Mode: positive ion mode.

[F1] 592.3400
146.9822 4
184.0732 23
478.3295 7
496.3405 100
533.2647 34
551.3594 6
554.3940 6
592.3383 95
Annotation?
Ion C30H52NNaO7P+, likely [M+Na]+ of C30H52NO7P; structure open. Likely class: Glycerophospholipids. Estimated probability 0.78. tR 1.6 min.
Peak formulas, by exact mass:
592.3383 precursor
533.2647 C27H43NaO7P+ loss of C3H9N
146.9822 C2H5NaO4P+

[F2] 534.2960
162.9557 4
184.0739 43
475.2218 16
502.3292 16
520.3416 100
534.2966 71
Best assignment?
Ion formula probably C24H50KNO7P+. tR 1.5 min.

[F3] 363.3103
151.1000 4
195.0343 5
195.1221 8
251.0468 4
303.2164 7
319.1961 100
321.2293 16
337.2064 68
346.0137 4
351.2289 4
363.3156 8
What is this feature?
The ion is C20H43O5+. Another ion of the same compound would help confirm this. Some main peaks are unassigned, so the spectrum may be mixed. tR 1.9 min.

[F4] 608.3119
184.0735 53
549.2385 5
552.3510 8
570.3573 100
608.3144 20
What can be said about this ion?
Ion formula probably C30H52KNO7P+. Another ion of the same compound would help confirm this. Some main peaks are unassigned, so the spectrum may be mixed. tR 1.5 min.

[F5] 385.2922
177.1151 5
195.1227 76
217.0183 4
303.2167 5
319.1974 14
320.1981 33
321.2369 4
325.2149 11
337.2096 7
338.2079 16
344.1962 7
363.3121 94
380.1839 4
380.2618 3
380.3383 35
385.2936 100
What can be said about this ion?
Ion formula probably C20H42NaO5+. Another ion of the same compound would help confirm this. Some main peaks are unassigned, so the spectrum may be mixed. tR 1.9 min.

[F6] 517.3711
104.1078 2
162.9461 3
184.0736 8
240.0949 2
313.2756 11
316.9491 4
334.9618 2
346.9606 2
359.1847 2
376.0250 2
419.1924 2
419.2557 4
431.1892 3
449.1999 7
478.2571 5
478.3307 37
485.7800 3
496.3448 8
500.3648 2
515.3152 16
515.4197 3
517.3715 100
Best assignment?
Ion formula probably C26H54NaO8+. Another ion of the same compound would help confirm this. tR 1.6 min.

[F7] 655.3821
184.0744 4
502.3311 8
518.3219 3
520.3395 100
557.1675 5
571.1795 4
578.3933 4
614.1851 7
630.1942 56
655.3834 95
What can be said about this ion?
Ion formula probably C33H60KO10+. Another ion of the same compound would help confirm this. Estimated probability 0.54. tR 1.4 min.
Peak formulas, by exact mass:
655.3834 precursor
520.3395 C30H48O7+•

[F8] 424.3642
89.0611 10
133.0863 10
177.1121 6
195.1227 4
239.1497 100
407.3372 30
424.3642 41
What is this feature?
Likely Laureth-5, CCCCCCCCCCCCOCCOCCOCCOCCOCCO or a close isomer (C22H46O6, [M+NH4]+). Likely class: Organooxygen compounds. Estimated probability 0.78. tR 1.8 min.
Peak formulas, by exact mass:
424.3642 precursor
407.3372 C22H47O6+ loss of NH3
239.1497 C10H23O6+ loss of C12H27N
Possible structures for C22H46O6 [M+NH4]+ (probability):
Laureth-5, CCCCCCCCCCCCOCCOCCOCCOCCOCCO 0.78
CCCCCCCCCCC(C)OCCOCCOCCOCCOCCO 0.04
other 0.18

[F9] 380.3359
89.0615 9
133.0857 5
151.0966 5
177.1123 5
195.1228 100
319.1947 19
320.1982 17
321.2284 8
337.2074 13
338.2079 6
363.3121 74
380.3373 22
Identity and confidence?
Likely 3,6,9,12-Tetraoxatetracosan-1-ol, CCCCCCCCCCCCOCCOCCOCCOCCO or a close isomer (C20H42O5, [M+NH4]+). Likely class: Organooxygen compounds. Estimated probability 0.74. tR 1.9 min.
Peak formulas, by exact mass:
380.3373 precursor
363.3121 C20H43O5+ loss of NH3
195.1228 C8H19O5+ loss of C12H27N
151.0966 C6H15O4+
Possible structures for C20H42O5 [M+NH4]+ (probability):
3,6,9,12-Tetraoxatetracosan-1-ol, CCCCCCCCCCCCOCCOCCOCCOCCO 0.74
2-[2-[2-[2-(3-methylundecoxy)ethoxy]ethoxy]ethoxy]ethanol, CCCCCCCCC(C)CCOCCOCCOCCOCCO 0.04
other 0.22

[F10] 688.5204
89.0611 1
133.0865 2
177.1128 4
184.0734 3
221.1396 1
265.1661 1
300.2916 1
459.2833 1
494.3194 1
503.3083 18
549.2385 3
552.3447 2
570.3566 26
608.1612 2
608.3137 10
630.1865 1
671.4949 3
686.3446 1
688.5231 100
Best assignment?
Neutral losses: NH3 to 671.4949. By mass alone: 133.0865 C6H13O3+. No formula scored well. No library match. tR 1.5 min.

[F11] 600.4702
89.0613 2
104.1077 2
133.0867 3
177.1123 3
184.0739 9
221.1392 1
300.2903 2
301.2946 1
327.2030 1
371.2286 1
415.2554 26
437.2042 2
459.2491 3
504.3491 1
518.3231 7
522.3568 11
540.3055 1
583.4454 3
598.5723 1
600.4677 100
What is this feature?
Neutral losses: NH3 to 583.4454. By mass alone: 133.0867 C6H13O3+, 104.1077 C5H14NO+. No formula scored well. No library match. tR 1.6 min.

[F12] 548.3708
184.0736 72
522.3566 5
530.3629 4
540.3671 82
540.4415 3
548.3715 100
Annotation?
Ion formula probably C28H55NO7P+. tR 1.8 min.

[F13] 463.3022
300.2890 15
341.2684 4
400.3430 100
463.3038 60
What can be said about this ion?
The ion is C25H44NaO6+. Another ion of the same compound would help confirm this. Some main peaks are unassigned, so the spectrum may be mixed. tR 1.5 min.

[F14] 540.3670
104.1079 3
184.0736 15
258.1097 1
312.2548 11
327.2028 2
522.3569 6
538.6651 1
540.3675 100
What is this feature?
Ion formula probably C26H55NO8P+. Likely class: Glycerophospholipids. Estimated probability 0.72. tR 1.8 min.
Peak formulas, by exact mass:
540.3675 precursor
522.3569 C26H53NO7P+ loss of H2O
312.2548 C18H34NO3+
258.1097 C8H21NO6P+
184.0736 C5H15NO4P+
104.1079 C5H14NO+
Possible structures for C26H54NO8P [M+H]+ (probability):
CCCCCCCCCCCCCCCCCC(=O)OCC(COP(=O)([O-])OCC[N+](C)(C)C)OO 0.16
CCCCCCCCCCCCCCCCCC(=O)C(OP(=O)([O-])OCC[N+](C)(C)C)C(CO)OO 0.03
other 0.81

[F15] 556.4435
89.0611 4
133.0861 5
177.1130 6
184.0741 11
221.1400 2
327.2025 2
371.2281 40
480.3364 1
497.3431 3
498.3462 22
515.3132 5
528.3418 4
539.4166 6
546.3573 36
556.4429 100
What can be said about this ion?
[M+NH4]+ of C28H58O9; a weak lead is Octaethylene glycol monododecyl ether, CCCCCCCCCCCCOCCOCCOCCOCCOCCOCCOCCOCCO or something close to it. tR 1.6 min.

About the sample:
Organism or sample type: Mus musculus
Method: QTOF positive mode
Time: 10.4 months of age
Treatment: control diet (maternal)
Material: plasma
Dataset: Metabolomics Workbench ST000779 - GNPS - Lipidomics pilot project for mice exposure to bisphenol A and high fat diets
